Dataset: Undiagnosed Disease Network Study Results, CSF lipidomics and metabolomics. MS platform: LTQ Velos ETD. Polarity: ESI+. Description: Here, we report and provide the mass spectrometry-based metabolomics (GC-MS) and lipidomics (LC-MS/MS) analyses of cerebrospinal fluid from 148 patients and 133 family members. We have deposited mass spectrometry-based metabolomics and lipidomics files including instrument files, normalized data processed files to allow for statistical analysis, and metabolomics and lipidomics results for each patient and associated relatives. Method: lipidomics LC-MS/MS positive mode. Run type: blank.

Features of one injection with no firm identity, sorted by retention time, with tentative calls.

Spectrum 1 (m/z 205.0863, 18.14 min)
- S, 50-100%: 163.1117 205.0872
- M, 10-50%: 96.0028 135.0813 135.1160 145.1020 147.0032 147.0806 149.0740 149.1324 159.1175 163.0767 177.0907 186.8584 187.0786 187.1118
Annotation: Tentative composition C12H13O3+. A better scan would help confirm this.

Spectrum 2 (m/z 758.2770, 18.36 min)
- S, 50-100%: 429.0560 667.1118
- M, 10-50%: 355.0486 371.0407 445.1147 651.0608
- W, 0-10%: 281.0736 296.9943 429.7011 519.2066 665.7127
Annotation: Likely siloxane background ion. A better scan would help confirm this. Estimated probability 0.93.

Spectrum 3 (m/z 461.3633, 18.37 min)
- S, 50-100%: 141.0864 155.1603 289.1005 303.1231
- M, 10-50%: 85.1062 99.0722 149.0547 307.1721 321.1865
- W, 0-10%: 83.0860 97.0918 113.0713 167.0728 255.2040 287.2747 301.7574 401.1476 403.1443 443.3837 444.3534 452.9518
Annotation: The ion is C29H49O4+. A better scan would help confirm this. Much of the strong signal is not assigned to this ion.

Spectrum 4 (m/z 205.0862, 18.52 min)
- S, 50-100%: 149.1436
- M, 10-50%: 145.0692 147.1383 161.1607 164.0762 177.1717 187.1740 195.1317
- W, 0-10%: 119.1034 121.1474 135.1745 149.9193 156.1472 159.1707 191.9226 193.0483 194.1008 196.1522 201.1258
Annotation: Tentative composition C12H13O3+. A better scan would help confirm this. Much of the strong signal is not assigned to this ion.

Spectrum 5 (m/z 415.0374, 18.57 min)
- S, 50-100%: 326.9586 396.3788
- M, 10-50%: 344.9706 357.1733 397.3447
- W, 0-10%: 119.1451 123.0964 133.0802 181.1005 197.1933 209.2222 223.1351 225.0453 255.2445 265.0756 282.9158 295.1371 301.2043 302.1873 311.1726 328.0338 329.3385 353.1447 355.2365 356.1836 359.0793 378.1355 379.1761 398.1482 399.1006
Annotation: Likely inorganic or metal-containing ion. A better scan would help confirm this. Estimated probability 0.78.

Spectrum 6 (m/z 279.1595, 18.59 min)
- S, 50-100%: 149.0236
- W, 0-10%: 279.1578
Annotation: Ion C16H23O4+, likely [M+H]+ of C16H22O4; structure open. Class: Benzene and substituted derivatives. Estimated probability 0.77.
Assigned peaks: m/z 279.1578 C16H23O4+ precursor; m/z 149.0236 C8H5O3+ (loss of C8H18O)
Chance of each structure for C16H22O4 [M+H]+: Octyl hydrogen phthalate, CCCCCCCCOC(=O)c1ccccc1C(=O)O 25%; Diisobutyl phthalate, CC(C)COC(=O)c1ccccc1C(=O)OCC(C)C 5%; Dibutyl phthalate, CCCCOC(=O)c1ccccc1C(=O)OCCCC 5%; other 65%

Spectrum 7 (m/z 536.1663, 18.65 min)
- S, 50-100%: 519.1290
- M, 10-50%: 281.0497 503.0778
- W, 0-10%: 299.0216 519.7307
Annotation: Likely siloxane background ion. A better scan would help confirm this. Estimated probability 0.93.

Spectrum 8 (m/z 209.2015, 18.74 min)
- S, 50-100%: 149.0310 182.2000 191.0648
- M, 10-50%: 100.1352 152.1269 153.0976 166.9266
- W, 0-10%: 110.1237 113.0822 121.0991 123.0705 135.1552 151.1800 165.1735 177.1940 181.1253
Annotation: The ion is C13H25N2+. A better scan would help confirm this.
